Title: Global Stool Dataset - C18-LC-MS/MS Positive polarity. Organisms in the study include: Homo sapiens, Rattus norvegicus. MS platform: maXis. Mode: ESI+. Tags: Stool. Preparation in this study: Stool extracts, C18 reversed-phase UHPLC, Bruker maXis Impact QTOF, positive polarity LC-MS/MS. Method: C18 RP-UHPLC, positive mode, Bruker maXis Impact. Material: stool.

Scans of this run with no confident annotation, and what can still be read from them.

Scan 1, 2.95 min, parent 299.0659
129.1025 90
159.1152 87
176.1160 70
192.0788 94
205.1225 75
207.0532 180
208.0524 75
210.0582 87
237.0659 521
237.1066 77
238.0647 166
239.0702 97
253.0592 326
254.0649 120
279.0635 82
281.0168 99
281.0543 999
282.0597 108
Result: C15H11N2O5+; most likely C15H10N2O5 as [M+H]+. No structure assigned.
Fragment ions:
281.0543: C15H9N2O4+ loss of H2O
253.0592: C14H9N2O3+ loss of CH2O2
237.0659: C14H9N2O2+ loss of CH2O3
207.0532: C13H7N2O+ loss of C2H4O4
192.0788: C14H10N+

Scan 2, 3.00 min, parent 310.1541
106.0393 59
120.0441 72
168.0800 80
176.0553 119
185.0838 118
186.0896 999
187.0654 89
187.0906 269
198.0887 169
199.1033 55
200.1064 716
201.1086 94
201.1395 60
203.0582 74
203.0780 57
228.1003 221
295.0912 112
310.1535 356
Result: C18H20N3O2+; most likely C18H19N3O2 as [M+H]+. No structure assigned.
Structure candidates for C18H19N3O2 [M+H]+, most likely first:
Cc1nccn1CC1CCc2c(c3cccc(O)c3n2C)C1=O 27%
Cc1nccn1CC1CCc2c(c3ccc(O)cc3n2C)C1=O 13%
Cc1nccn1CC1CCc2c(c3cc(O)ccc3n2C)C1=O 10%
something else 50%
Fragment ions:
310.1535: C18H20N3O2+ (precursor)
228.1003: C14H14NO2+ loss of C4H6N2
200.1064: C13H14NO+
198.0887: C13H12NO+
186.0896: C12H12NO+
168.0800: C12H10N+
120.0441: C7H6NO+
106.0393: C5H4N3+

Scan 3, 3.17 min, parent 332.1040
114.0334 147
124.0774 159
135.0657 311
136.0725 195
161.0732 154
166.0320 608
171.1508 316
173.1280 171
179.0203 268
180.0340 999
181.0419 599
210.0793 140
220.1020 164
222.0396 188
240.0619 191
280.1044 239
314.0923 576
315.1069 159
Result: Ion formula probably C16H18N3O3S+. A better scan would help confirm this.
Fragment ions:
314.0923: C16H16N3O2S+ loss of H2O
280.1044: C16H14N3O2+ loss of H4OS
181.0419: C8H9N2OS+
166.0320: C8H8NOS+
161.0732: C6H13N2OS+

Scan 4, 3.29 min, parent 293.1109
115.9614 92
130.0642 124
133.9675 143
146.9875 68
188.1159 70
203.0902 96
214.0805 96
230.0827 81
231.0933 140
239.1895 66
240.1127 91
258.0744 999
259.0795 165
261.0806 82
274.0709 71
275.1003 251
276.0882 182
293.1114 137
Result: C14H17N2O5+; most likely C14H16N2O5 as [M+H]+. No structure assigned. A better scan would help confirm this.
Fragment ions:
293.1114: C14H17N2O5+ (precursor)
275.1003: C14H15N2O4+ loss of H2O
258.0744: C14H12NO4+ loss of H2O + NH3
130.0642: C9H8N+

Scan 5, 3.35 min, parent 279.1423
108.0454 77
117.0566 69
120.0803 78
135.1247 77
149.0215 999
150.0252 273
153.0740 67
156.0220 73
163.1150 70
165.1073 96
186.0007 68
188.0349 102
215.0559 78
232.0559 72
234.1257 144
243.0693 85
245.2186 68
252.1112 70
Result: By mass alone: 120.0803 C8H10N+. Formula: undetermined. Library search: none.

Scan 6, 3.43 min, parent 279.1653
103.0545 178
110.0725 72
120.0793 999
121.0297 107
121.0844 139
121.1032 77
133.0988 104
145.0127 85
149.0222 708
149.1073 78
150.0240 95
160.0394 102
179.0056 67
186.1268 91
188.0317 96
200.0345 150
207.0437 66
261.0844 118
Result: Formula: undetermined. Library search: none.

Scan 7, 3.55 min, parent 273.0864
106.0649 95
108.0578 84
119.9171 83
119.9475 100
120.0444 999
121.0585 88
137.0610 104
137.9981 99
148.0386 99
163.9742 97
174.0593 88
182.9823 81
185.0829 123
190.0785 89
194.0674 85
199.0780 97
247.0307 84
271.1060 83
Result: By mass alone: 106.0649 C7H8N+. Formula: undetermined. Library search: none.

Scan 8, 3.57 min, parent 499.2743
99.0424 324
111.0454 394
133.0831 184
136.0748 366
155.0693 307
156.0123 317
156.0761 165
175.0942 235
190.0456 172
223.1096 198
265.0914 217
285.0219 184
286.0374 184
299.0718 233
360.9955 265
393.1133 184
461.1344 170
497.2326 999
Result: Ion formula probably C22H43O12+. This ion alone may not settle the call. Some main peaks are unassigned, so the spectrum may be mixed.

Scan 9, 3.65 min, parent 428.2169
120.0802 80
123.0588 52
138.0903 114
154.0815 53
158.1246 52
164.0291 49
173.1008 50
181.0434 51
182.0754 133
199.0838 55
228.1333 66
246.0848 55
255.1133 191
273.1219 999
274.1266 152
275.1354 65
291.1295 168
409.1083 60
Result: Ion formula probably C23H30N3O5+.
Fragment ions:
275.1354: C15H19N2O3+
273.1219: C15H17N2O3+
255.1133: C15H15N2O2+
246.0848: C12H12N3O3+
228.1333: C10H18N3O3+
182.0754: C4H12N3O5+
164.0291: C3H6N3O5+
154.0815: C3H12N3O4+
138.0903: C8H12NO+
120.0802: C8H10N+

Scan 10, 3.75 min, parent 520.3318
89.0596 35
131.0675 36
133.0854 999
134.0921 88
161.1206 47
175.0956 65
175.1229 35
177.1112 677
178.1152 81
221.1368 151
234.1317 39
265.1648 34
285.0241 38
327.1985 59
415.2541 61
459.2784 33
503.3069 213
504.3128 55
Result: Likely undecaethylene glycol, OCCOCCOCCOCCOCCOCCOCCOCCOCCOCCOCCO (C22H46O12, [M+NH4]+). A better scan would help confirm this.
Structure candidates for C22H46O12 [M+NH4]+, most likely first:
undecaethylene glycol, OCCOCCOCCOCCOCCOCCOCCOCCOCCOCCOCCO 79%
CCOC(O)COCCOCCOCCOCCOCCOCCOCCOCCOCCO 3%
something else 18%
Fragment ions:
503.3069: C22H47O12+ loss of NH3
327.1985: C14H31O8+ (piece *OCCOCCOCCOCCOCCOCCOCCO)
221.1368: C10H21O5+ (piece *CCOCCOCCOCCOCCO)
175.0956: C8H15O4+
133.0854: C6H13O3+ (piece *CCOCCOCCO)

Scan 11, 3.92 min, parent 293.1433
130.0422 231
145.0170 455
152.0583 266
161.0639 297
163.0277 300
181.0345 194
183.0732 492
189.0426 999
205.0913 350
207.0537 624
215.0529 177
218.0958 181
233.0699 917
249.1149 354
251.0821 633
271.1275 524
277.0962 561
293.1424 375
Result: Reads as calcium adduct ion (CaC15H25O3+).

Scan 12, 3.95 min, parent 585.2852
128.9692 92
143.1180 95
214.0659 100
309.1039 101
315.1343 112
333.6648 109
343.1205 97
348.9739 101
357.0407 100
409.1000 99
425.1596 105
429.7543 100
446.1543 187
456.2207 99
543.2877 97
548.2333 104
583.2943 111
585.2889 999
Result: Ion formula probably C24H50KO13+. This ion alone may not settle the call.

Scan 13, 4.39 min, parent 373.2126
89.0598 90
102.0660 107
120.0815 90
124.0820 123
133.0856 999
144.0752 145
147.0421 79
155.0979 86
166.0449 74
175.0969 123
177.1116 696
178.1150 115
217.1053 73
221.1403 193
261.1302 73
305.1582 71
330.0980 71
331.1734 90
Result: C21H29N2O4+; most likely C21H28N2O4 as [M+H]+. No structure assigned. A better scan would help confirm this.
Fragment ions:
175.0969: C8H15O4+
147.0421: C9H7O2+
120.0815: C8H10N+

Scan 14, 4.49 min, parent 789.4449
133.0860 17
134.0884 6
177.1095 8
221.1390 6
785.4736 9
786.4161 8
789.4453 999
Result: Ion formula probably C34H70NaO18+. This ion alone may not settle the call.

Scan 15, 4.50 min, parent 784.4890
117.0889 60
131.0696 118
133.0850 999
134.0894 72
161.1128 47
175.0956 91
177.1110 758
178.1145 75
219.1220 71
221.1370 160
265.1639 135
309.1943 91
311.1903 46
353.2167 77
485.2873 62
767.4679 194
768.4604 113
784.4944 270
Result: Likely HO-PEG17-OH, OCCOCCOCCOCCOCCOCCOCCOCCOCCOCCOCCOCCOCCOCCOCCOCCOCCO or a close isomer (C34H70O18, [M+NH4]+). Likely class: Organooxygen compounds.
Structure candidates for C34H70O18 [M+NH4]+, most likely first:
HO-PEG17-OH, OCCOCCOCCOCCOCCOCCOCCOCCOCCOCCOCCOCCOCCOCCOCCOCCOCCO 35%
something else 65%
Fragment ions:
784.4944: C34H74NO18+ (precursor)
768.4604: C33H70NO18+ loss of CH4
353.2167: C16H33O8+
265.1639: C12H25O6+
221.1370: C10H21O5+
219.1220: C10H19O5+
175.0956: C8H15O4+
133.0850: C6H13O3+
131.0696: C6H11O3+
